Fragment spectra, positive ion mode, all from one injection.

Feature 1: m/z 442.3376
strong (>30%): 175.133 [C9H19O3+] 117.091 [C6H13O2+]
medium (5-30%): 425.311 [C21H45O8+ loss of NH3] 233.175 [C12H25O4+] 115.075 [C6H11O2+]
weak (<5%): 291.217 251.185 [C12H27O5+] 101.096 99.080
What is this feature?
[M+NH4]+ of C21H44O8, probably PPG (7), CC(O)COC(C)COC(C)COC(C)COC(C)COC(C)COC(C)CO. Class: Organooxygen compounds. Eluted at 7.0 min.
Candidates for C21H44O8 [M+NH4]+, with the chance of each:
PPG (7), CC(O)COC(C)COC(C)COC(C)COC(C)COC(C)COC(C)CO 0.76
CC(O)COCC(C)OCC(C)OCC(C)OCC(C)OCC(C)OCC(C)O 0.04
something else 0.20

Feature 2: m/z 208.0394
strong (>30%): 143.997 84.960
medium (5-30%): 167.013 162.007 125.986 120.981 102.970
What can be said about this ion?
Probably not a sample metabolite as such: calcium adduct ion, CaC7H10N3O2+. Eluted at 7.0 min.

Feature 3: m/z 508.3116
strong (>30%): 165.091 [C10H13O2+ (*CCOCCOc1ccccc1)] 133.086 [C6H13O3+ (*CCOCCOCCO)] 121.065 [C8H9O+ (*CCOc1ccccc1)] 89.060 [C4H9O2+ (*CCOCCO)]
medium (5-30%): 209.117 [C12H17O3+ (*CCOCCOCCOc1ccccc1)] 177.112 [C8H17O4+ (*CCOCCOCCOCCO)] 147.080 [C10H11O+] 93.070 [C7H9+] 91.054 [C7H7+] 87.044 [C4H7O2+]
Identity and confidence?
[M+NH4]+ of C24H42O10, probably OCCOCCOCCOCCOCCOCCOCCOCCOCCOc1ccccc1. Class: Phenol ethers. Eluted at 7.0 min.
Candidates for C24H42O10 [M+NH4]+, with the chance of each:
OCCOCCOCCOCCOCCOCCOCCOCCOCCOc1ccccc1 0.76
something else 0.24

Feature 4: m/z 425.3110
strong (>30%): 117.091 [C6H13O2+]
medium (5-30%): 233.175 [C12H25O4+] 175.133 [C9H19O3+] 115.075 [C6H11O2+] 99.080 [C6H11O+]
weak (<5%): 101.096 [C6H13O+] 97.065
Annotation?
[M+H]+ of C21H44O8; best candidate, uncertain: PPG (7), CC(O)COC(C)COC(C)COC(C)COC(C)COC(C)COC(C)CO. Class: Organooxygen compounds. Eluted at 7.1 min.
Candidates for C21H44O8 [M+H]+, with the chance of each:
PPG (7), CC(O)COC(C)COC(C)COC(C)COC(C)COC(C)COC(C)CO 0.69
CC(O)COCC(C)OCC(C)OCC(C)OCC(C)OCC(C)OCC(C)O 0.07
OCCCOCCCOCCCOCCCOCCCOCCCOCCCO 0.06
something else 0.18

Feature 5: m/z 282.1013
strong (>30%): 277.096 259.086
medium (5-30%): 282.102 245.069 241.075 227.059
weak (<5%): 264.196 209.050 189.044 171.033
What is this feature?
Reads as metal adduct ion. Eluted at 7.1 min.

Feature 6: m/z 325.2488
strong (>30%): 325.250 [precursor] 290.211 [C18H28NO2+ loss of H2O + NH3] 273.185 272.201 [C18H26NO+ loss of 2 H2O + NH3] 255.175 147.117 [C11H15+]
medium (5-30%): 291.196 237.164 161.096 [C11H13O+] 133.101 [C10H13+]
What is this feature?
C18H33N2O3+; most likely C18H32N2O3 as [M+H]+. No structure assigned. A better scan would help confirm this. Eluted at 6.9 min.

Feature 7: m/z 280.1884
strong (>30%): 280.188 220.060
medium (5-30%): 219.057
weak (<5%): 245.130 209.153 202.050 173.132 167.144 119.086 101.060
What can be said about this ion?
The ion is C14H27NNaO3+. This ion alone may not settle the call. Eluted at 7.1 min.

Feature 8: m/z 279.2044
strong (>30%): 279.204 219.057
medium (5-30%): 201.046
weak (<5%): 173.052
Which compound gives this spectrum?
The ion is C14H28N2NaO2+. This ion alone may not settle the call. Eluted at 7.0 min.

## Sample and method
Mass spectrometer: Q Exactive
Sample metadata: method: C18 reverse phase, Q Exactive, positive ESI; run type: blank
Data set: Lab ETNP 2017 and 2018
MassIVE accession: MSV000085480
